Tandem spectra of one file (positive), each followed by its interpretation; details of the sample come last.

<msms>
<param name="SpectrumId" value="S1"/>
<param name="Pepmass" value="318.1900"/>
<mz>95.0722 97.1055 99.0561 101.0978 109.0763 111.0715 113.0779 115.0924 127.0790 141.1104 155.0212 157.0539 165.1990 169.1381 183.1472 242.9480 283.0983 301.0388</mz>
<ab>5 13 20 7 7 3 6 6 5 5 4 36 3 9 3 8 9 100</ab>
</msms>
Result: The ion is C15H28NO6+. This scan alone may not settle the call. Much of the strong signal is not assigned to this ion. Eluted at 10.3 min.

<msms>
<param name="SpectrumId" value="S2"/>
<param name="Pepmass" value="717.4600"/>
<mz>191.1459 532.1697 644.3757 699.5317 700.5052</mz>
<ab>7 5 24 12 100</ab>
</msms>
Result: Ion formula probably C42H61N4O6+. This scan alone may not settle the call. Much of the strong signal is not assigned to this ion. Eluted at 10.8 min.

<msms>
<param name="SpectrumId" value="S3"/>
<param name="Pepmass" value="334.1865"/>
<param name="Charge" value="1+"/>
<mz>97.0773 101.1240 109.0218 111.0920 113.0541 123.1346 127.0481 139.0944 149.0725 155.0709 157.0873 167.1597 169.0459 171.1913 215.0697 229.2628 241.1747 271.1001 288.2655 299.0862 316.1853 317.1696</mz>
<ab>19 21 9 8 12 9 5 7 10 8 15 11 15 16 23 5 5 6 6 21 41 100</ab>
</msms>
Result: Small ions: 155.0709 C8H11O3+, 111.0920 C6H11N2+. No formula scored well. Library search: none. Eluted at 10.8 min.

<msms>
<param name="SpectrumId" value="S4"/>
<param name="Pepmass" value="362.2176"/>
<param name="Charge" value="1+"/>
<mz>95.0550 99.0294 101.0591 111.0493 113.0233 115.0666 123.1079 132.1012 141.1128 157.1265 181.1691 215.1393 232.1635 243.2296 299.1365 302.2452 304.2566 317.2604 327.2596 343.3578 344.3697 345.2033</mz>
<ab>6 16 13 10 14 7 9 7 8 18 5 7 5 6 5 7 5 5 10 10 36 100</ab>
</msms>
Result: The ion is C17H32NO7+. This scan alone may not settle the call. Eluted at 10.9 min.

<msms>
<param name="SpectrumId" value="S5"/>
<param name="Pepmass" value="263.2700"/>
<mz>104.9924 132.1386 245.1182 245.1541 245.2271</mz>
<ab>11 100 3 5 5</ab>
<assignment>"" "C7H18NO+" "" "" ""</assignment>
</msms>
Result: Ion formula probably C14H35N2O2+. Eluted at 11.1 min.

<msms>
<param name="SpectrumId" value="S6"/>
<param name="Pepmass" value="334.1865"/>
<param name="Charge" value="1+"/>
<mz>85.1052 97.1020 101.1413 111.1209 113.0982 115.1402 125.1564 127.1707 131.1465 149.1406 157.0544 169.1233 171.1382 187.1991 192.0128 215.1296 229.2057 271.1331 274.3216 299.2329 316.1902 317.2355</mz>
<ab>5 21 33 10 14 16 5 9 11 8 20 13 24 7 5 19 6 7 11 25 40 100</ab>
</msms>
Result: Small ions: 171.1382 C10H19O2+, 169.1233 C10H17O2+, 149.1406 C5H17N4O+, 97.1020 C7H13+. No formula scored well. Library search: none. Eluted at 11.2 min.

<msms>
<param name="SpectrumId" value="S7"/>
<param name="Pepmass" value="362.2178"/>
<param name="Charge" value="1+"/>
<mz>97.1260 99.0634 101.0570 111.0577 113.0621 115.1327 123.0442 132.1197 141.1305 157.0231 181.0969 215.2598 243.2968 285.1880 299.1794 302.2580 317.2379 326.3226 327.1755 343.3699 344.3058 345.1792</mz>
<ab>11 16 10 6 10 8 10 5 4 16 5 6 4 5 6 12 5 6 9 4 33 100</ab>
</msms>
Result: The ion is C17H32NO7+. This scan alone may not settle the call. Eluted at 11.3 min.

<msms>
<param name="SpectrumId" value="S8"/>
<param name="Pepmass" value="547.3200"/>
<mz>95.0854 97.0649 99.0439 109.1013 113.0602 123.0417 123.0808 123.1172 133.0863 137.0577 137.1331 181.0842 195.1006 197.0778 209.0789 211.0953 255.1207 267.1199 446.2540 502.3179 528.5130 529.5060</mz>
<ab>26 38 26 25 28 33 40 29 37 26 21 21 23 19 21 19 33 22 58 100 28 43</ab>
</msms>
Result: Small ions: 137.1331 C10H17+, 133.0863 C6H13O3+, 123.1172 C9H15+, 123.0808 C8H11O+, 113.0602 C6H9O2+, 109.1013 C8H13+, 97.0649 C6H9O+, 95.0854 C7H11+. Commonly read as 133.0863 (polyethylene glycol unit), though other structures fit. No formula scored well. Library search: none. Eluted at 11.5 min.

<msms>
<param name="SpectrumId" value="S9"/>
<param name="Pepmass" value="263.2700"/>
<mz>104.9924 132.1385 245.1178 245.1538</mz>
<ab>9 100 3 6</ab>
<assignment>"" "C7H18NO+" "" ""</assignment>
</msms>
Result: Ion formula probably C14H35N2O2+. Eluted at 11.7 min.

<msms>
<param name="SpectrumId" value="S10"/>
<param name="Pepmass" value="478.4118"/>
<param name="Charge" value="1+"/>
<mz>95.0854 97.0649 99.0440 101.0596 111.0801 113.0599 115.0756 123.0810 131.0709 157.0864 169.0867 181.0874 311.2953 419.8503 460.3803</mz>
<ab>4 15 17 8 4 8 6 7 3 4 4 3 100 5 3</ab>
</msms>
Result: Small ions: 123.0810 C8H11O+, 115.0756 C6H11O2+, 113.0599 C6H9O2+, 101.0596 C5H9O2+, 99.0440 C5H7O2+, 97.0649 C6H9O+. Candidate ion formulas, none certain: C26H56NO6+ (61% of fragment height). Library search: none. Eluted at 12.0 min.

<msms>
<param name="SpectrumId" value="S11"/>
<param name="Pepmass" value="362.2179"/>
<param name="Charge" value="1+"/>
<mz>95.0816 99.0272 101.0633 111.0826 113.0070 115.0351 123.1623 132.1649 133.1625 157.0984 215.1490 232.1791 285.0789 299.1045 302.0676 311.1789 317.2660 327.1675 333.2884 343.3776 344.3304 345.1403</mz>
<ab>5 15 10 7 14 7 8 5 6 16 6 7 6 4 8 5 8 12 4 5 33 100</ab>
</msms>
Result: The ion is C17H32NO7+. This scan alone may not settle the call. Eluted at 12.0 min.

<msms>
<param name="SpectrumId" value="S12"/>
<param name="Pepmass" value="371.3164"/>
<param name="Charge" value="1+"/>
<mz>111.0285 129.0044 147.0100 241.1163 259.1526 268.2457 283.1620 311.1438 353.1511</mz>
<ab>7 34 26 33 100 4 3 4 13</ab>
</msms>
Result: The ion is C22H43O4+. This scan alone may not settle the call. Much of the strong signal is not assigned to this ion. Eluted at 12.1 min.

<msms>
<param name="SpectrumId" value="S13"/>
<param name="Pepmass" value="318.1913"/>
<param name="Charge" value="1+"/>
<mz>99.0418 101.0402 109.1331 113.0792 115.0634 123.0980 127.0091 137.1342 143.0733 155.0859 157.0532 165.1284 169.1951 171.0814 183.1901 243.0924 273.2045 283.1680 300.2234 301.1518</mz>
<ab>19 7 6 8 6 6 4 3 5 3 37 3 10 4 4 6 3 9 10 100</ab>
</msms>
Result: The ion is C15H28NO6+. This scan alone may not settle the call. Eluted at 12.2 min.

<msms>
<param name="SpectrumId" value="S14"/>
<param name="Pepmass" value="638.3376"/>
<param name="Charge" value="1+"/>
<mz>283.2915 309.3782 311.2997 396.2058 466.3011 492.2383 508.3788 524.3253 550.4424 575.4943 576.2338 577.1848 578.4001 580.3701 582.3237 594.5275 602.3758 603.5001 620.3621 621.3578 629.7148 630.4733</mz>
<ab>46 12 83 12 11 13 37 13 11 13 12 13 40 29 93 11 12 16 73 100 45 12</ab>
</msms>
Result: Ion formula probably C33H54NO7P2+. Another ion of the same compound would help confirm this. Eluted at 12.3 min.

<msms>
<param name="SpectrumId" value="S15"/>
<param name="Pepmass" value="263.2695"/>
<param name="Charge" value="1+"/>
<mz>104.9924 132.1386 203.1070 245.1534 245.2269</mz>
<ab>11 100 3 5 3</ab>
<assignment>"" "C7H18NO+" "" "" ""</assignment>
</msms>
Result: Ion formula probably C14H35N2O2+. Eluted at 12.4 min.

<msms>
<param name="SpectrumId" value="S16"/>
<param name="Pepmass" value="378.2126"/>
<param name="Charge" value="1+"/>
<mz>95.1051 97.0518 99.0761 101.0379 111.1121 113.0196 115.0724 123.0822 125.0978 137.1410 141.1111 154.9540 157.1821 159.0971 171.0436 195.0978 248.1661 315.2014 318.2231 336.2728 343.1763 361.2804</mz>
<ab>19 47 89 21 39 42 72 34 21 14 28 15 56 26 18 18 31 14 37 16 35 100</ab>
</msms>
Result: Neutral losses: H2O + NH3 to 343.1763. No formula scored well. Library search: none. Eluted at 12.5 min.

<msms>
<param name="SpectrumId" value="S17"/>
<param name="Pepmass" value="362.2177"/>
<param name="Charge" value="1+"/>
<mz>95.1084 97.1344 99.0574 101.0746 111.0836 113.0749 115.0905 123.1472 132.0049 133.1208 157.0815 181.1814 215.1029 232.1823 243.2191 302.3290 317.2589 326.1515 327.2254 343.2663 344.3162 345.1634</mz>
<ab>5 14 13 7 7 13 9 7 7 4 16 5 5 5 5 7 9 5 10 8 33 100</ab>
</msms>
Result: The ion is C17H32NO7+. This scan alone may not settle the call. Eluted at 12.7 min.

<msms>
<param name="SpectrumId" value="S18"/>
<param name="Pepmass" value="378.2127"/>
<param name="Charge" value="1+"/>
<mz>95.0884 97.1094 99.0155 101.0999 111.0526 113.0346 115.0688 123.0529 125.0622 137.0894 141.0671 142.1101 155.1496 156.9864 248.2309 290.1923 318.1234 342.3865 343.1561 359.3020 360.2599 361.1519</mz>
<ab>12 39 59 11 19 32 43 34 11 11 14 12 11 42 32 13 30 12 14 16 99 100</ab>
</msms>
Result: Ion formula probably C17H32NO8+. This scan alone may not settle the call. Eluted at 13.2 min.

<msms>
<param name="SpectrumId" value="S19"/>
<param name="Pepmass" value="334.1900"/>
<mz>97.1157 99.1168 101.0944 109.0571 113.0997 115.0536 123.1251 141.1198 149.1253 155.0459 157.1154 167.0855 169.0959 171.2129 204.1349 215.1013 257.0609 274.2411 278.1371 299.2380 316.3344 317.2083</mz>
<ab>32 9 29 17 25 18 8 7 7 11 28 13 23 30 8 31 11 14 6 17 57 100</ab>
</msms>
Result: Small ions: 155.0459 C6H7N2O3+, 99.1168 C7H15+. No formula scored well. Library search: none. Eluted at 13.3 min.

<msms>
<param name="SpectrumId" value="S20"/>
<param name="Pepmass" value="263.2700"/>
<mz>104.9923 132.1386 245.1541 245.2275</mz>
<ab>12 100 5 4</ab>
<assignment>"" "C7H18NO+" "" ""</assignment>
</msms>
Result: Ion formula probably C14H35N2O2+. Eluted at 13.4 min.

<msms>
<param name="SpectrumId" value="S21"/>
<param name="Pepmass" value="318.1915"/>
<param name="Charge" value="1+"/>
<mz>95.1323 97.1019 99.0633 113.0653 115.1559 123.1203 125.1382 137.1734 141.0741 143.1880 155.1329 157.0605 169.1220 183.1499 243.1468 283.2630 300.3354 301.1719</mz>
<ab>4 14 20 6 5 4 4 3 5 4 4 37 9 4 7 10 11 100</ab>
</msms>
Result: The ion is C15H28NO6+. This scan alone may not settle the call. Much of the strong signal is not assigned to this ion. Eluted at 13.8 min.

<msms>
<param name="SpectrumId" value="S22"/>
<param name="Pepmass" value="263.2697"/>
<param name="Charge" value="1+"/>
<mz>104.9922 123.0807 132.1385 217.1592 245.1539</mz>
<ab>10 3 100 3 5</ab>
<assignment>"" "" "C7H18NO+" "" ""</assignment>
</msms>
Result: Ion formula probably C14H35N2O2+. Eluted at 13.9 min.

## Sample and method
Mass spectrometer: LTQ Velos ETD
Sample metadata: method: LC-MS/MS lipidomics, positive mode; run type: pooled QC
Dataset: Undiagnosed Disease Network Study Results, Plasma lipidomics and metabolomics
